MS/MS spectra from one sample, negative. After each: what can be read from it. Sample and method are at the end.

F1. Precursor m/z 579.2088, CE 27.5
LARGE:
59.0138 [C2H3O2-] 324.1003 [C19H16O5-•] 327.1239 [C19H19O5-] 339.1238 [C20H19O5-]
MEDIUM:
297.0770 [C17H13O5-] 309.0769 [C18H13O5-] 309.1133 [C19H17O4-] 312.1006 [C18H16O5-•] 357.1350 [C20H21O6-]
SMALL:
190.0637 222.0532 294.0902 296.1060 308.1060 323.0919
Interpretation: [M+CH3COO]- of C26H32O11; probably Dehydrodiconiferyl alcohol 4-O-beta-D-glucopyranoside, COc1cc(C2Oc3c(OC)cc(C=CCO)cc3C2CO)ccc1OC1OC(CO)C(O)C(O)C1O or a near isomer. (p = 0.80).
Possible structures for C26H32O11 [M+CH3COO]- (probability): Dehydrodiconiferyl alcohol 4-O-beta-D-glucopyranoside, COc1cc(C2Oc3c(OC)cc(C=CCO)cc3C2CO)ccc1OC1OC(CO)C(O)C(O)C1O, p=36%; COc1cc(C2Oc3c(OC)cc(C=CCO)cc3C2COC2OC(CO)C(O)C(O)C2O)ccc1O, p=10%; COc1cc(C2Oc3c(OC)cc(C=CCOC4OC(CO)C(O)C(O)C4O)cc3C2CO)ccc1O, p=10%; COc1cc(C2Oc3c(OC)cc(C4(O)CC4)cc3C2CO)ccc1OC1OC(CO)C(O)C(O)C1O, p=4%; none of these, p=40%

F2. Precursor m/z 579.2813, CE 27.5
LARGE:
59.0138 [C2H3O2-]
Interpretation: Best ion formula, uncertain: C30H43O11-. (p = 0.62).

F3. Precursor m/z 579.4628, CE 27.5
LARGE:
225.1861 [C14H25O2-]
MEDIUM:
283.2644 [C18H35O2-]
SMALL:
59.0138 253.0928
Interpretation: Best ion formula, uncertain: C35H63O6-. (p = 0.85).

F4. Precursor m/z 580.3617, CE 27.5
LARGE:
281.2482 [C18H33O2-] 506.3245 [C25H49NO7P-]
MEDIUM:
59.0137 [C2H3O2-] 78.9588 [O3P-] 224.0688 [C7H15NO5P-]
SMALL:
152.9955 168.0428 580.3625 [C28H55NO9P- precursor]
Interpretation: Tentatively the lipid LPC 18:1 (C26H52NO7P, [M+CH3COO]-). (p = 0.57).

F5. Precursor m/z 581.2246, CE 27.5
LARGE:
59.0138 [C2H3O2-] 314.1158 [C18H18O5-•] 329.1396 [C19H21O5-] 341.1395 [C20H21O5-]
MEDIUM:
145.0295 [C9H5O2-] 162.0324 190.0273 205.0506 [C11H9O4-] 208.0745 223.0617 [C11H11O5-] 265.0720 [C13H13O6-] 299.0928 [C17H15O5-] 311.0915 [C18H15O5-] 326.1161 [C19H18O5-•] 359.1503 [C20H23O6-] 389.1622 [C21H25O7-] 563.1768
SMALL:
113.0244 164.0478 221.0817
Interpretation: Best ion formula, uncertain: C28H37O13-. (p = 0.83).

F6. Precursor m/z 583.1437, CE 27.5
LARGE:
137.0244 [C7H5O3-] 190.0270 [C10H6O4-•] 205.0504 [C11H9O4-] 421.1135 547.1664 [C23H31O15-]
MEDIUM:
59.0138 [C2H3O2-] 71.0137 [C3H3O2-] 89.0241 [C3H5O3-] 101.0242 [C4H5O3-] 113.0244 [C5H5O3-] 139.0399 [C7H7O3-] 167.0347 [C8H7O4-] 223.0611 [C11H11O5-] 281.0668 [C13H13O7-]
SMALL:
93.0350 108.0215 119.0354 [C4H7O4-] 123.0087 124.0161 125.0242 138.0317 153.0188 164.0470 311.0781 412.8313 422.9069 547.0864 583.1449 [C23H32ClO15- precursor]
Interpretation: [M+Cl]- of C23H32O15; probably Sibiricose A6, COc1cc(C=CC(=O)OC2C(O)C(CO)OC2(CO)OC2OC(CO)C(O)C(O)C2O)cc(OC)c1O or a near isomer. (p = 0.83).
Possible structures for C23H32O15 [M+Cl]- (probability): Sibiricose A6, COc1cc(C=CC(=O)OC2C(O)C(CO)OC2(CO)OC2OC(CO)C(O)C(O)C2O)cc(OC)c1O, p=25%; Sibiricose A1, COc1cc(C=CC(=O)OCC2OC(OC3(CO)OC(CO)C(O)C3O)C(O)C(O)C2O)cc(OC)c1O, p=7%; none of these, p=68%

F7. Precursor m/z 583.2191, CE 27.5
LARGE:
150.0322 [C8H6O3-•] 165.0557 [C9H9O3-] 195.0663 [C10H11O4-] 535.1981 [C30H31O9-] 583.2229 [C31H35O11- precursor]
MEDIUM:
122.0372 149.0243 [C8H5O3-] 164.0481 180.0429 [C9H8O4-•] 326.1162 327.0878 [C18H15O6-] 339.0876 [C19H15O6-] 342.1115 357.1348 [C20H21O6-] 369.1338 [C21H21O6-]
SMALL:
119.0501 121.0294 163.0399 177.0558 193.0510 308.1079 323.0931 324.0979 325.1096 339.1245 354.1137 461.1647 505.1918
Interpretation: Tentatively buddlenol B, COc1cc(C(O)C(CO)Oc2c(OC)cc(C3Oc4c(OC)cc(C=CCO)cc4C3CO)cc2OC)ccc1O or a related isomer (C31H36O11, [M-H]-). (p = 0.51).
Possible structures for C31H36O11 [M-H]- (probability): buddlenol B, COc1cc(C(O)C(CO)Oc2c(OC)cc(C3Oc4c(OC)cc(C=CCO)cc4C3CO)cc2OC)ccc1O, p=35%; Ficusesquilignan A, COc1cc(C(O)C(CO)Oc2ccc(C3OCC4C(c5cc(OC)c(O)c(OC)c5)OCC34)cc2OC)ccc1O, p=3%; none of these, p=62%

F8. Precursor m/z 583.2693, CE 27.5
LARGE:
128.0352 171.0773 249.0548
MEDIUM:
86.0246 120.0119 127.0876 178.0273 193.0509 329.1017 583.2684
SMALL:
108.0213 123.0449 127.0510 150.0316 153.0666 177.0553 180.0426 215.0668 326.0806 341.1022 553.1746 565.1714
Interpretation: By mass alone: 171.0773 C7H11N2O3-, 128.0352 C5H6NO3-, 127.0876 C6H11N2O-, 86.0246 C3H4NO2-. Tentative formulas, best first: C28H43N2O9S-, score 0.32.

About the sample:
Organism listed for the study: Oryza sativa
Mass spectrometer: Q Exactive
Title: Reference metabolome of Oryza sativa, several tissues, redundant spectra removed
